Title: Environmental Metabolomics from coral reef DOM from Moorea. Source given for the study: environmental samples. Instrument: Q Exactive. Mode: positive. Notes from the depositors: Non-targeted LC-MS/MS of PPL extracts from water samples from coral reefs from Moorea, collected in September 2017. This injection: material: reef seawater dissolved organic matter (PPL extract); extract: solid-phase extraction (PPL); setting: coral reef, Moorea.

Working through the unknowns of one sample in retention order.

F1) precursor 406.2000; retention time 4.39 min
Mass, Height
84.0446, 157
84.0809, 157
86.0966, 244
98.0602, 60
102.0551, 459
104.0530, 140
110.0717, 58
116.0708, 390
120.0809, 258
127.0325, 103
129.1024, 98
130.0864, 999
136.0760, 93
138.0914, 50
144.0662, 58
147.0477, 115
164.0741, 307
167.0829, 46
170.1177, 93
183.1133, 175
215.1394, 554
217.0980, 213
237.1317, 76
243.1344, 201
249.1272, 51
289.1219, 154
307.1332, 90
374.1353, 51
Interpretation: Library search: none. Formula: undetermined. Low-mass fragments fit 130.0864 C6H12NO2+, 120.0809 C8H10N+, 116.0708 C5H10NO2+, 102.0551 C4H8NO2+, 86.0966 C5H12N+. Possible markers: 120.0809 (phenylalanine immonium), 86.0966 (leucine or isoleucine immonium).

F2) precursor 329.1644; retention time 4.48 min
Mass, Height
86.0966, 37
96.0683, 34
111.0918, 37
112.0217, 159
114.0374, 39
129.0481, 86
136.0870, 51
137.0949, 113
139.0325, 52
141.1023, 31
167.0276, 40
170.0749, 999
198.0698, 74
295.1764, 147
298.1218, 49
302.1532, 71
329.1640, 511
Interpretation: Fragments: 302.1532 C13H24N3O3S+, 295.1764 C14H23N4O3+, 198.0698 C8H12N3OS+, 170.0749 C7H12N3S+, 129.0481 C5H9N2S+, 112.0217 C5H6NS+. Likely formula C14H24N4O3S ([M+H]+, ion C14H25N4O3S+). Confidence 0.72.

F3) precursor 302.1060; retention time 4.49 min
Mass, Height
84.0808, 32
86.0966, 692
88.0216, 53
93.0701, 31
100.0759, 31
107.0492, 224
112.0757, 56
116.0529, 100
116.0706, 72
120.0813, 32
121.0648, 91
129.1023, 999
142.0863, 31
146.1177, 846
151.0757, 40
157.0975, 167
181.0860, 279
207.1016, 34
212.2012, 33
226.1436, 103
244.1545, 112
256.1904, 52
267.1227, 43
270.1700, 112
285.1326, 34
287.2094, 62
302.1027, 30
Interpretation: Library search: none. Formula: undetermined. Low-mass fragments fit 146.1177 C7H16NO2+, 121.0648 C8H9O+, 116.0706 C5H10NO2+, 107.0492 C7H7O+, 86.0966 C5H12N+. Possible markers: 86.0966 (leucine or isoleucine immonium).

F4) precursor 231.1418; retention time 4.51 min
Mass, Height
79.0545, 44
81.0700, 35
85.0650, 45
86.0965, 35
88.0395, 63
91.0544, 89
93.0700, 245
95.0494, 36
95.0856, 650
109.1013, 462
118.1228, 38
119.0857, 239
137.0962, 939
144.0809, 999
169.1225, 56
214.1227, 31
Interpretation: Ion formula probably C12H23O2S+. Confidence 0.69.

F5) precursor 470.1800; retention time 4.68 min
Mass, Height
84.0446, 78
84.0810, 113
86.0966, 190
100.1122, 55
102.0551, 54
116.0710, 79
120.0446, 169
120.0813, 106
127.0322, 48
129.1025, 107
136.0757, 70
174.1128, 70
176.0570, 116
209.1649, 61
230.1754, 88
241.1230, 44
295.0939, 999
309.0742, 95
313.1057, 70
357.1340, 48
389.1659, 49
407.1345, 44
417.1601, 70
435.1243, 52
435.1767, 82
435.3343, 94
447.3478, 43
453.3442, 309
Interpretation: Ion formula probably C21H24N7O6+. Confidence 0.57.
Candidates for C21H23N7O6 [M+H]+, with the chance of each: COC(=O)CCC(NC(=O)c1ccc(NCc2cnc3nc(N)[nH]c(=O)c3n2)cc1)C(=O)OC 29%; CCOC(=O)C(CCC(=O)O)NC(=O)c1ccc(NCc2cnc3nc(N)[nH]c(=O)c3n2)cc1 3%; other 68%

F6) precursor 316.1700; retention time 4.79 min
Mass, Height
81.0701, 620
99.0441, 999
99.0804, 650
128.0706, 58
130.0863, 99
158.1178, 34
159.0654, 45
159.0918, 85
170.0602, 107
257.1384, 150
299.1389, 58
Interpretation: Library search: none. Formula: undetermined. Low-mass fragments fit 130.0863 C6H12NO2+, 128.0706 C6H10NO2+, 99.0804 C6H11O+, 99.0441 C5H7O2+, 81.0701 C6H9+.

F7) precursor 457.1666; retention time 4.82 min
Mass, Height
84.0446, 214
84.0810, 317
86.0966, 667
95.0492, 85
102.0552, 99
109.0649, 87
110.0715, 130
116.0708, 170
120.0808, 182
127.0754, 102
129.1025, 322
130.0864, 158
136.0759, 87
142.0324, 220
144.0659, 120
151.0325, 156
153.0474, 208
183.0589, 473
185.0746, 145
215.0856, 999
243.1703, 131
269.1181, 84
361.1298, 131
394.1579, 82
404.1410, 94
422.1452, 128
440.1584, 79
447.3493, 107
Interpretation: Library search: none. Formula: undetermined. Low-mass fragments fit 129.1025 C6H13N2O+, 120.0808 C8H10N+, 86.0966 C5H12N+, 84.0810 C5H10N+, 84.0446 C4H6NO+. Possible markers: 120.0808 (phenylalanine immonium), 86.0966 (leucine or isoleucine immonium), 84.0810 (lysine or pipecolate immonium).

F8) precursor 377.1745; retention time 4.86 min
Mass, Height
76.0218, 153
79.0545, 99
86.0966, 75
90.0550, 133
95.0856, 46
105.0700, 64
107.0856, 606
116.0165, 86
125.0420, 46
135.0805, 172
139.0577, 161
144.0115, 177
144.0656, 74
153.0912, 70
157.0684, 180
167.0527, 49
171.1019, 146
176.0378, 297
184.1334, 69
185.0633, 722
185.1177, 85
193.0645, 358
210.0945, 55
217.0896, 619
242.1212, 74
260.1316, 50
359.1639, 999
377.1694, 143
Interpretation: Ion formula probably C16H29N2O6S+. Confidence 0.67.

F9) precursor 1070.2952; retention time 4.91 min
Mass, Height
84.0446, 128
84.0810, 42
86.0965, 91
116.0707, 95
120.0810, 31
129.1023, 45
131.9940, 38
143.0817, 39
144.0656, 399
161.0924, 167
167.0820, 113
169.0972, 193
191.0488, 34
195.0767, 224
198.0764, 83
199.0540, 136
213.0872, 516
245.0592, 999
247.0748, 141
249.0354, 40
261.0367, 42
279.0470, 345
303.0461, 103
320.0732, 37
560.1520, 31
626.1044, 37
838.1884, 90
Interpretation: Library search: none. Formula: undetermined. Low-mass fragments fit 169.0972 C8H13N2O2+, 167.0820 C8H11N2O2+, 161.0924 C6H13N2O3+, 144.0656 C6H10NO3+, 84.0446 C4H6NO+.

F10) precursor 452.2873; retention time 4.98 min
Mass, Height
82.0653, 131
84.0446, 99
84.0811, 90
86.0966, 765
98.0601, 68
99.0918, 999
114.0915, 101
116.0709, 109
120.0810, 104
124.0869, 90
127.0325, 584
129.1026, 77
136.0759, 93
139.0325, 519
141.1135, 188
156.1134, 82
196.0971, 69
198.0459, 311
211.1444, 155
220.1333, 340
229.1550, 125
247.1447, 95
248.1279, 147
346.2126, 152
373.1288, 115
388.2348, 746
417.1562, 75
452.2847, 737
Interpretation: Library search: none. Candidate ion formulas, none certain: C22H38N5O5+ (82% of fragment height). Low-mass fragments fit 141.1135 C6H13N4+, 116.0709 C5H10NO2+, 99.0918 C5H11N2+, 86.0966 C5H12N+, 82.0653 C5H8N+. Possible markers: 86.0966 (leucine or isoleucine immonium).

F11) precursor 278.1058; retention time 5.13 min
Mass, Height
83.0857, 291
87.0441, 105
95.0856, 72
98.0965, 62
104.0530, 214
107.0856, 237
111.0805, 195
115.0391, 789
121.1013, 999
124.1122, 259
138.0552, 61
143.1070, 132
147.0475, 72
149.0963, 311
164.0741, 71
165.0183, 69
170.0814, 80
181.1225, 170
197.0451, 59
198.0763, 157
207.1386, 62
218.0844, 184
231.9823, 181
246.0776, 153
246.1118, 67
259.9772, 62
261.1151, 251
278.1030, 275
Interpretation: Likely formula C11H19NO5S ([M+H]+, ion C11H20NO5S+). A better scan would help confirm this. Confidence 0.85.

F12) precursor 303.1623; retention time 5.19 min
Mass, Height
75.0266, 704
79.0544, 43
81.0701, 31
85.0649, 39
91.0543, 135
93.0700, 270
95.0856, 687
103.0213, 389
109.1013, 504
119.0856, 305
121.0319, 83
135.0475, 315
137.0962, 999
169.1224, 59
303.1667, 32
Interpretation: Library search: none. Candidate ion formulas, none certain: C15H27O4S+ (99% of fragment height). The first would be C15H26O4S as [M+H]+. If C15H27O4S+: peaks explained: 137.0962 C9H13O+, 135.0475 C5H11O2S+, 109.1013 C8H13+, 103.0213 C4H7OS+, 95.0856 C7H11+, 75.0266 C3H7S+.

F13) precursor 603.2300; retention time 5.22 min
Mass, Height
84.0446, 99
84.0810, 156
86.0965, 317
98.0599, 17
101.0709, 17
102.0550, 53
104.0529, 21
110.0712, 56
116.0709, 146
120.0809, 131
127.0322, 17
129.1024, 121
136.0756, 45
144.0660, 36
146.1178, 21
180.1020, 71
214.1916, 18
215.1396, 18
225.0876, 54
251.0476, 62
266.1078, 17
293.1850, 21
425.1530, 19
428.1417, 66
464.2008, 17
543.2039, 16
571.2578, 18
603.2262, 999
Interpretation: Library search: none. Formula: undetermined. Low-mass fragments fit 129.1024 C6H13N2O+, 120.0809 C8H10N+, 116.0709 C5H10NO2+, 86.0965 C5H12N+, 84.0810 C5H10N+. Possible markers: 120.0809 (phenylalanine immonium), 86.0965 (leucine or isoleucine immonium), 84.0810 (lysine or pipecolate immonium).

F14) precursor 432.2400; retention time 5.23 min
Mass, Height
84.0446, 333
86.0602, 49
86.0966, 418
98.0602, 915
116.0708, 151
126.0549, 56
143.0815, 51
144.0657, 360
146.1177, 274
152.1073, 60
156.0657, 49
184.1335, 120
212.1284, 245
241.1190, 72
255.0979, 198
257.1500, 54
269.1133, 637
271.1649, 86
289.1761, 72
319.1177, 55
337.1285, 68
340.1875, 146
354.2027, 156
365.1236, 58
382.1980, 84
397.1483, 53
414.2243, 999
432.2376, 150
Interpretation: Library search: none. Formula: undetermined. Low-mass fragments fit 146.1177 C7H16NO2+, 144.0657 C6H10NO3+, 98.0602 C5H8NO+, 86.0966 C5H12N+, 84.0446 C4H6NO+. Possible markers: 86.0966 (leucine or isoleucine immonium), 84.0446 (glutamate or glutamine fragment).

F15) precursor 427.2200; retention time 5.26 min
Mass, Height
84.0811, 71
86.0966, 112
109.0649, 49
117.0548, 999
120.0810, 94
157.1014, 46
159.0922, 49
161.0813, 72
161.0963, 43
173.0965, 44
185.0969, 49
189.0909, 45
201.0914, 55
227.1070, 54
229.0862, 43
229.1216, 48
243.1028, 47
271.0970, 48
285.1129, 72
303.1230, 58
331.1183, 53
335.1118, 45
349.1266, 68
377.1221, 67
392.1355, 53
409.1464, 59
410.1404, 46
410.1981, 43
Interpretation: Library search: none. Formula: undetermined. Low-mass fragments fit 161.0813 C7H13O4+, 120.0810 C8H10N+, 117.0548 C5H9O3+, 86.0966 C5H12N+, 84.0811 C5H10N+.

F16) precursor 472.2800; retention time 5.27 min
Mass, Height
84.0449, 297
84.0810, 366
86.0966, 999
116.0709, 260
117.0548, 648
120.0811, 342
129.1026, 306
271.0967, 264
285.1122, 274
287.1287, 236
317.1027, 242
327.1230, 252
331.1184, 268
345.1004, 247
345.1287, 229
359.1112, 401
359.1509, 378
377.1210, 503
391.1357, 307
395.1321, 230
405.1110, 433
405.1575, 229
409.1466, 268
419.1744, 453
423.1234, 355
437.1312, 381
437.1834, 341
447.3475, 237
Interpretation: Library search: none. Formula: undetermined. Low-mass fragments fit 129.1026 C6H13N2O+, 120.0811 C8H10N+, 117.0548 C5H9O3+, 86.0966 C5H12N+, 84.0810 C5H10N+. Possible markers: 120.0811 (phenylalanine immonium), 86.0966 (leucine or isoleucine immonium), 84.0810 (lysine or pipecolate immonium).

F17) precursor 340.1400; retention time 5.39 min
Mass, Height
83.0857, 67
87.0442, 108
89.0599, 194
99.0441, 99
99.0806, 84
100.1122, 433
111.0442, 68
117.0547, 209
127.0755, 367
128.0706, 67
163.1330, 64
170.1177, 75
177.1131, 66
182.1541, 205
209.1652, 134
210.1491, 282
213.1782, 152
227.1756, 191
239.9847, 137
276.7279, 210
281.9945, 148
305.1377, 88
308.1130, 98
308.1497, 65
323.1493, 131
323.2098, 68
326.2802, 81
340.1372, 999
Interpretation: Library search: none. Candidate ion formulas, none certain: C16H22NO7+ (58% of fragment height). The first would be C16H21NO7 as [M+H]+. If C16H22NO7+: main product ions: 210.1491 C12H20NO2+, 127.0755 C7H11O2+, 117.0547 C5H9O3+, 100.1122 C6H14N+. Neutral losses: CH4O to 308.1130.

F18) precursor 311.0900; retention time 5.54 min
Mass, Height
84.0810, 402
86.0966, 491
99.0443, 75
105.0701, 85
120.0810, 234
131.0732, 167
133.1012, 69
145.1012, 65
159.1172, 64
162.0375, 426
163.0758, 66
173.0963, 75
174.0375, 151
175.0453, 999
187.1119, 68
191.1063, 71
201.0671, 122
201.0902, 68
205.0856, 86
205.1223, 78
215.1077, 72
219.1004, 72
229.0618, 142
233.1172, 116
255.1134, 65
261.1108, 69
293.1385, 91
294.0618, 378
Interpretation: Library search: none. Formula: undetermined. Low-mass fragments fit 120.0810 C8H10N+, 105.0701 C8H9+, 99.0443 C5H7O2+, 86.0966 C5H12N+, 84.0810 C5H10N+. Possible markers: 120.0810 (phenylalanine immonium), 86.0966 (leucine or isoleucine immonium), 84.0810 (lysine or pipecolate immonium).

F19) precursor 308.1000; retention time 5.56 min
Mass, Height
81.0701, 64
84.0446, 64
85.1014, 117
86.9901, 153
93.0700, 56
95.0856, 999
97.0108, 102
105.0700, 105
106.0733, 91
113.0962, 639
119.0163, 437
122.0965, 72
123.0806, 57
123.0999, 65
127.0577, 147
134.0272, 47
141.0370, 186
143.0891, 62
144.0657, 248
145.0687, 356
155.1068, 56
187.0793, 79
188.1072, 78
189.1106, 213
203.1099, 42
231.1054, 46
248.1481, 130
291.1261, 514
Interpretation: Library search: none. Formula: undetermined. Low-mass fragments fit 144.0657 C6H10NO3+, 113.0962 C7H13O+, 105.0700 C8H9+, 95.0856 C7H11+, 85.1014 C6H13+.
